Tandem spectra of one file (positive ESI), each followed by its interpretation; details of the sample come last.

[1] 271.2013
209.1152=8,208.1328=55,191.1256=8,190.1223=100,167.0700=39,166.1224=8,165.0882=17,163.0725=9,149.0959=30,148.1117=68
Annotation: Ranked ion formulas (unconfirmed): C14H27N2O3+, score 0.76. Top candidate: [M+H]+ of C14H26N2O3. If C14H27N2O3+: fragments: 208.1328 C12H18NO2+, 190.1223 C12H16NO+, 166.1224 C10H16NO+, 149.0959 C10H13O+, 148.1117 C10H14N+. RT = 3.6 min

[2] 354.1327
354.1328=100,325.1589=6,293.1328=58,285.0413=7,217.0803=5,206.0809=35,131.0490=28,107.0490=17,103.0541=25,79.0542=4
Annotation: Ion formula probably C20H20NO5+. RT = 3.4 min.
Peak assignments: m/z 79.0542 C6H7+ | m/z 103.0541 C8H7+ | m/z 107.0490 C7H7O+ | m/z 131.0490 C9H7O+ | m/z 206.0809 C11H12NO3+ | m/z 354.1328 C20H20NO5+ precursor

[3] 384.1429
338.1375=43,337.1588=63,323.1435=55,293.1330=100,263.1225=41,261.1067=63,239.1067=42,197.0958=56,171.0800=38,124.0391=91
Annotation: Composition C21H22NO6+; not identified further. RT = 3.6 min.
Peak assignments: m/z 124.0391 C6H6NO2+ | m/z 171.0800 C12H11O+ | m/z 197.0958 C14H13O+ | m/z 239.1067 C16H15O2+ | m/z 338.1375 C20H20NO4+

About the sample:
Organism or sample type: Alternaria
Mass spectrometer: Q Exactive
Material: fungal culture extract
Method: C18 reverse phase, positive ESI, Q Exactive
Time: 3 weeks
Extract: ethyl acetate
Data set: Chemical and Genetic Fungal Diversity
Tags: LCMS, ALTERNARIA
Repository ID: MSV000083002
